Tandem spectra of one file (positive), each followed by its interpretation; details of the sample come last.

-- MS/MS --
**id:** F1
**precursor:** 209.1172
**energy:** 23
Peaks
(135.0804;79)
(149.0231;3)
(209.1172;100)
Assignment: C12H17O3+; most likely C12H16O3 as [M+H]+. No structure assigned. Estimated probability 0.84. It comes off at 981 s.
Assigned peaks: 209.1172 = C12H17O3+ (precursor); 135.0804 = C9H11O+ (loss of C3H6O2)

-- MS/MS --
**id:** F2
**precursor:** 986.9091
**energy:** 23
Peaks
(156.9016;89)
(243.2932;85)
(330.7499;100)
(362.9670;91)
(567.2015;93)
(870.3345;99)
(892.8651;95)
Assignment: Tentative composition C63H120NO6+. This scan alone may not settle the call. Much of the strong signal is not assigned to this ion. It comes off at 981 s.

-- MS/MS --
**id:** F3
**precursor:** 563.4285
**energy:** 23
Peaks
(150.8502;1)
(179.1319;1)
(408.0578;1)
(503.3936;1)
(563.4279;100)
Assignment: Tentative composition C32H60NaO6+. This scan alone may not settle the call. It comes off at 981 s.

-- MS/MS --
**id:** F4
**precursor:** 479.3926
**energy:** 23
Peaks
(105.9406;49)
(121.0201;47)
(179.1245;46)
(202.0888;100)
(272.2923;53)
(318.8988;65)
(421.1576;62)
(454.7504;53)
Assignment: Tentative composition C29H52NO4+. The selected precursor is its M+1 isotope peak. The spectrum may be mixed. It comes off at 982 s.

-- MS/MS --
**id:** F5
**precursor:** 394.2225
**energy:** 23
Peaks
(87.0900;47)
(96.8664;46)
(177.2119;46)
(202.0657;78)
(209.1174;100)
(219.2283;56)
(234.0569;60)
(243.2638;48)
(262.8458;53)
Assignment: Tentative composition C21H32NO6+. It comes off at 982 s.

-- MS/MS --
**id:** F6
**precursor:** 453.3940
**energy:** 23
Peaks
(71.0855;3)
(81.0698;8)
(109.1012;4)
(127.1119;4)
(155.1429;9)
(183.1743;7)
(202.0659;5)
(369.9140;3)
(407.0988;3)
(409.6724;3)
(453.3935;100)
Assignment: Tentative composition C28H53O4+. Estimated probability 0.52. The spectrum may be mixed. It comes off at 982 s.
Ranked candidates for C28H52O4 [M+H]+: CC(C)CCCCCCC(=O)OCC1CCCCC1COC(=O)CCCCCCC(C)C 11%; [2-(decanoyloxymethyl)cyclohexyl]methyl decanoate, CCCCCCCCCC(=O)OCC1CCCCC1COC(=O)CCCCCCCCC 3%; not listed 86%
Assigned peaks: 453.3935 = C28H53O4+ (precursor); 183.1743 = C12H23O+; 155.1429 = C10H19O+; 127.1119 = C8H15O+; 109.1012 = C8H13+; 81.0698 = C6H9+; 71.0855 = C5H11+

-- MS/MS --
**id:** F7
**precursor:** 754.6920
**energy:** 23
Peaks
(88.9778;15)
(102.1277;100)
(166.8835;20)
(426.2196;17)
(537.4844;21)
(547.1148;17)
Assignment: Tentative composition C46H92NO6+. Likely class: Glycerolipids. Estimated probability 0.86. It comes off at 983 s.

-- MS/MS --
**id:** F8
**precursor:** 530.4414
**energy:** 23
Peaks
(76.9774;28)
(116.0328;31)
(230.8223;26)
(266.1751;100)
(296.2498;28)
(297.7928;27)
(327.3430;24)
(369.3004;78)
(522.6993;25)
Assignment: Tentative composition C30H60NO6+. This scan alone may not settle the call. It comes off at 984 s.

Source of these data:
Species: Homo sapiens
Mass spectrometer: Thermo Orbitrap Exploris 240
Study design: Human fibroblasts were infected with HCMV or mock-infected and fed a deuterium-labeled LPC(17:0) tracer or ethanol vehicle. Lipids were extracted at 24, 48 and 72 hours post infection to measure PC synthesis via the Lands cycle.
Time: 72 hours post infection
Treatment: mock infection
Strain: HFF-hTERT fibroblasts
Material: cultured fibroblast cells
Sample: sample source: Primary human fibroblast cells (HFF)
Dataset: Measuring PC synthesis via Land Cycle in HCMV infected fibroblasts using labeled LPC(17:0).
